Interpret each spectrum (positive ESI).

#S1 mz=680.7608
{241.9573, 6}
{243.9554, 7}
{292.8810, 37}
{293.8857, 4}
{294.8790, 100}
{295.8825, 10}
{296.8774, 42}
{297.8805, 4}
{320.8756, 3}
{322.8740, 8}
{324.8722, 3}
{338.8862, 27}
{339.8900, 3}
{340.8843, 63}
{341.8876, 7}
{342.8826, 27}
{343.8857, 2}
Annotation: Likely inorganic or metal-containing ion. Eluted at 254 s.

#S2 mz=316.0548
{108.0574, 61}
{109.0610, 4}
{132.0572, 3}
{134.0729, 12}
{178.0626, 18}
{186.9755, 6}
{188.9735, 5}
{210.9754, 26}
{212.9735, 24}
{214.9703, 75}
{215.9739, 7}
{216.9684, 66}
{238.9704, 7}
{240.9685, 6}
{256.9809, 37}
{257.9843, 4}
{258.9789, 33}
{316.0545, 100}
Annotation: Likely inorganic or metal-containing ion. Eluted at 272 s.

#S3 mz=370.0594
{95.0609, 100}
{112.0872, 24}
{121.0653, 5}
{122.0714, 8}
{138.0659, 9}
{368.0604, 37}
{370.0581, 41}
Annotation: Fragments with one fitting formula: 138.0659 C6H8N3O+, 121.0653 C8H9O+, 95.0609 C5H7N2+. No formula scored well. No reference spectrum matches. Eluted at 310 s.

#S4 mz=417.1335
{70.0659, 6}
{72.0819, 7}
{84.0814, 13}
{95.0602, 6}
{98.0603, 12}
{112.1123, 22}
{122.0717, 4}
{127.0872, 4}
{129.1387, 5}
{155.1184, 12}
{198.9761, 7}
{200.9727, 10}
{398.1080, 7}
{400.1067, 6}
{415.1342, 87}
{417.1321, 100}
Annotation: Fragments with one fitting formula: 155.1184 C8H15N2O+, 129.1387 C7H17N2+, 127.0872 C6H11N2O+, 112.1123 C7H14N+, 98.0603 C5H8NO+, 95.0602 C5H7N2+, 84.0814 C5H10N+, 70.0659 C4H8N+. No formula scored well. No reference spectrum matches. Eluted at 310 s.

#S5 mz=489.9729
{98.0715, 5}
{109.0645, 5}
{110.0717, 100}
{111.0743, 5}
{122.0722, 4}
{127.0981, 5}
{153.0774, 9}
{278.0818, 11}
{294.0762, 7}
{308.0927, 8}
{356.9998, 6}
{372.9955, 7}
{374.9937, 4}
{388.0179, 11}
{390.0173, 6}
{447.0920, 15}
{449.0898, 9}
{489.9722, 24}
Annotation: Tentatively purealidin J, COC1=C(Br)C(O)C2(C=C1Br)CC(C(=O)NCCc1c[nH]c(N)n1)=NO2 or a related isomer (C15H17Br2N5O4, [M+H]+). Eluted at 326 s.
Peak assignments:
489.9722 = precursor
153.0774 = C6H9N4O+
127.0981 = C5H11N4+
110.0717 = C5H8N3+
109.0645 = C7H9O+
98.0715 = C4H8N3+
Structure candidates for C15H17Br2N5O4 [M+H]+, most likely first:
purealidin J, COC1=C(Br)C(O)C2(C=C1Br)CC(C(=O)NCCc1c[nH]c(N)n1)=NO2 (0.40)
COc1c(Br)cc(CC(=NO)C(=O)NCCc2c[nH]c(N)n2)c(O)c1Br (0.19)
other (0.41)

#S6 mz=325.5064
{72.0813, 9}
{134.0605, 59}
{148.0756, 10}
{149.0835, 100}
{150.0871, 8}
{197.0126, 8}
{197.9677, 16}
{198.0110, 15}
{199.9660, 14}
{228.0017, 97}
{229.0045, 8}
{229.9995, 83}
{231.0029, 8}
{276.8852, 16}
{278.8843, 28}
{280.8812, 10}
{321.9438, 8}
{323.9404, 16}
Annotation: Fragments with one fitting formula: 72.0813 C4H10N+. No formula scored well. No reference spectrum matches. Eluted at 352 s.

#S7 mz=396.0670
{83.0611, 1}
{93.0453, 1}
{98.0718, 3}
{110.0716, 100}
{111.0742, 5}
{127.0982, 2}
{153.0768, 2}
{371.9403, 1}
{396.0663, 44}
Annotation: Ion C15H19BrN5O3+, likely [M+H]+ of C15H18BrN5O3; structure open. Eluted at 360 s.
Peak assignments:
396.0663 = precursor
110.0716 = C5H8N3+
Structure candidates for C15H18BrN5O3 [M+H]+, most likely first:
COc1ccc(CC(=NO)C(=O)NCCc2c[nH]c(=N)[nH]2)cc1Br (in silico) (0.14)
other (0.86)

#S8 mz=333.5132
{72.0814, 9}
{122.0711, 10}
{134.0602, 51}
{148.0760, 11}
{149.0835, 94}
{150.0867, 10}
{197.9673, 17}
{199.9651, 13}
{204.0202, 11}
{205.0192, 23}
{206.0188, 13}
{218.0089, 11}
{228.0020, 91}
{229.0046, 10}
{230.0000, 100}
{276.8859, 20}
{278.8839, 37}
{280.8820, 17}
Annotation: Fragments with one fitting formula: 122.0711 C6H8N3+, 72.0814 C4H10N+. No formula scored well. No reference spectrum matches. Eluted at 362 s.

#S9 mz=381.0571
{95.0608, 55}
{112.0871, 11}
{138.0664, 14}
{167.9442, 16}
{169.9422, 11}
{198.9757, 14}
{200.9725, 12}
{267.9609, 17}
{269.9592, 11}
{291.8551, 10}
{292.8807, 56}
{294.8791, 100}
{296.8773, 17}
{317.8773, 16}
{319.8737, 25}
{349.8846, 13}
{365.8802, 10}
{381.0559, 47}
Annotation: The ion is C15H18BrN4O3+. Much of the strong signal is not assigned to this ion. Eluted at 363 s.

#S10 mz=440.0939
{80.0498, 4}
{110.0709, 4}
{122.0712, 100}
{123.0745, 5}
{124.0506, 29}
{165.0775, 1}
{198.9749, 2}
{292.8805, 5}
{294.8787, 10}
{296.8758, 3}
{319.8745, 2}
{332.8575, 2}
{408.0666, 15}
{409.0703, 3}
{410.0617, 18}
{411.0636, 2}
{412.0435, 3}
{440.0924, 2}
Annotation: Losses from the precursor: CH4O to 408.0666. Fragments with one fitting formula: 122.0712 C6H8N3+. Candidate ion formulas, none certain: C21H19ClN5O2S+, score 0.14. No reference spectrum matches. Eluted at 370 s.

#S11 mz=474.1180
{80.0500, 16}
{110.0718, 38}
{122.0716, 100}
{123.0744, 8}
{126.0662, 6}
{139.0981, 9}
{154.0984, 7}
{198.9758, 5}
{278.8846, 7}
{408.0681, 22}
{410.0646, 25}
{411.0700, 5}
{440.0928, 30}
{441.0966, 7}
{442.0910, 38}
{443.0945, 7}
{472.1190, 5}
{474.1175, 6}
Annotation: Losses from the precursor: CH4O to 442.0910. Fragments with one fitting formula: 80.0500 C5H6N+. No formula scored well. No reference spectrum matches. Eluted at 377 s.

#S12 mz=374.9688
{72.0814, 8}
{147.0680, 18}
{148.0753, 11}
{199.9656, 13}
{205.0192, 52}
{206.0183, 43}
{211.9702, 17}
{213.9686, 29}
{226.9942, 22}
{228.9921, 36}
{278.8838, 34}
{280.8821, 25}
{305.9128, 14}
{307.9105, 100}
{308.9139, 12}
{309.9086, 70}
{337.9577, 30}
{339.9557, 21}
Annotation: Likely inorganic or metal-containing ion. Eluted at 381 s.

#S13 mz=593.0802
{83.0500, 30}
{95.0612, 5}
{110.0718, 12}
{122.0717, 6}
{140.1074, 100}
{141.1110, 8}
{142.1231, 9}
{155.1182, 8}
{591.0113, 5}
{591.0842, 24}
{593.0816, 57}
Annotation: Fragments with one fitting formula: 155.1182 C8H15N2O+, 142.1231 C8H16NO+, 140.1074 C8H14NO+, 83.0500 C5H7O+. No formula scored well. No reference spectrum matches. Eluted at 384 s.

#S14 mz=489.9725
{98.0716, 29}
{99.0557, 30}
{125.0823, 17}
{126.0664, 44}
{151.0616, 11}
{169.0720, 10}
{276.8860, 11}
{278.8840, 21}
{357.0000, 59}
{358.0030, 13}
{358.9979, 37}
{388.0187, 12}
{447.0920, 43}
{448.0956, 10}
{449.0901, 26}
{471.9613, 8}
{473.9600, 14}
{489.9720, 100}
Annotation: Tentative composition C15H18Br2N5O4+. Eluted at 387 s.

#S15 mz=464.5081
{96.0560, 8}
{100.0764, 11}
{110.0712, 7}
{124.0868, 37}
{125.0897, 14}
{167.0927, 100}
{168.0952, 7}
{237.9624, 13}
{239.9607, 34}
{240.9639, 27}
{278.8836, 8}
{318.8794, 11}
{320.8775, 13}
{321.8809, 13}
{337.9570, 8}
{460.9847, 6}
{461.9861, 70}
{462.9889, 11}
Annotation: Fragments with one fitting formula: 124.0868 C6H10N3+, 100.0764 C5H10NO+. No formula scored well. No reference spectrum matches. Eluted at 404 s.

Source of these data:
Organism or sample type: Pseudoceratina (sponge)
Material: frozen sponge tissue
Method: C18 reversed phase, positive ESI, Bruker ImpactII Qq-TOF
Extract: dichloromethane-methanol (1:1)
Data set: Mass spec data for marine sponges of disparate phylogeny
Keywords: Marine sponge, Natural products
